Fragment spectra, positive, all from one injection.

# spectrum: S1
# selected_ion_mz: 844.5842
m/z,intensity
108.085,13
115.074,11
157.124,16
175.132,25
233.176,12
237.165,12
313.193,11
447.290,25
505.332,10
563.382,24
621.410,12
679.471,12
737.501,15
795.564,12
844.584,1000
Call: Tentative composition C49H83NO8P+. A better scan would help confirm this. Observed at 10.5 min.

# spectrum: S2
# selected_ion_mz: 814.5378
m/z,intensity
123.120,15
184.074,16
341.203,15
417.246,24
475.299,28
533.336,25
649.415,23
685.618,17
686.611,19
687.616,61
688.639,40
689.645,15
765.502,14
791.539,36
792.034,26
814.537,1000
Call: Tentative composition C47H77NO8P+. A better scan would help confirm this. Observed at 10.6 min.

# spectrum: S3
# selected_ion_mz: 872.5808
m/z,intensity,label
417.252,24,
475.289,23,
591.378,47,
592.368,30,
649.424,38,C37H62O7P+
849.582,34,
872.578,1000,C50H83NO9P+ (precursor)
Call: Tentative composition C50H83NO9P+. A better scan would help confirm this. (p = 0.71). Observed at 10.9 min.

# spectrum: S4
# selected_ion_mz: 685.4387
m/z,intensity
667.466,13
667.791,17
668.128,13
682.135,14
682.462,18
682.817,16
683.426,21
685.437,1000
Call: Composition C42H63NaO4P+; not identified further. Another ion of the same compound would help confirm this. Observed at 11.8 min.

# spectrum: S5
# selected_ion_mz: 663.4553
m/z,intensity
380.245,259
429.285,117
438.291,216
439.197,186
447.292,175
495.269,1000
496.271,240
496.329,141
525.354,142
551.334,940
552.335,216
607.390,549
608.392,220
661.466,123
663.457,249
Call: Composition C42H64O4P+; not identified further. A better scan would help confirm this. Observed at 11.9 min.

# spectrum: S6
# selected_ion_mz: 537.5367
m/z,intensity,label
281.296,171,C18H37N2+
282.280,1000,C18H36NO+
283.283,199,
299.306,275,C18H39N2O+
300.311,50,
535.324,58,
537.537,46,C34H69N2O2+ (precursor)
Call: [M+H]+ of C34H68N2O2; a weak lead is N-[2-(hexadecanoylamino)ethyl]hexadecanamide, CCCCCCCCCCCCCCCC(=O)NCCNC(=O)CCCCCCCCCCCCCCC or something close to it. Class: Fatty Acyls. (p = 0.68). Observed at 12.0 min.
Possible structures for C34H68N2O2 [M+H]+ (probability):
N-[2-(hexadecanoylamino)ethyl]hexadecanamide, CCCCCCCCCCCCCCCC(=O)NCCNC(=O)CCCCCCCCCCCCCCC: 0.68
other: 0.32

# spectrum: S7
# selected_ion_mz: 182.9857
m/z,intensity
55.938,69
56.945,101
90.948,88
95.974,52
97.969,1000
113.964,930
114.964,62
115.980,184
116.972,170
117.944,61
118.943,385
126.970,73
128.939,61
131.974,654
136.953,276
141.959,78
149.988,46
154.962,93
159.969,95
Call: Reads as inorganic or metal-containing ion. (p = 0.80). Observed at 13.5 min.

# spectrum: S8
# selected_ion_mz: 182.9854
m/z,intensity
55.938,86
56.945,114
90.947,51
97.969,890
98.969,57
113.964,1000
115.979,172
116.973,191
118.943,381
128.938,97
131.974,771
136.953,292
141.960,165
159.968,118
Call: Reads as inorganic or metal-containing ion. (p = 0.80). Observed at 13.5 min.

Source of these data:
Source given for the study: food metagenome
Instrument: maXis
Study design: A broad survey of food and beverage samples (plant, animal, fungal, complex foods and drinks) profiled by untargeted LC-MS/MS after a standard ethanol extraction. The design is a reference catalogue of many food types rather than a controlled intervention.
Run details: material: Cheese_goat_semi_hard_or_soft; extract: ethanol-water (19:1); setting: solid material, frozen; method: C18 reverse phase UHPLC, ESI positive, Bruker maXis impact HD
Data set: GFOP - Food - Beverage - Data set 1
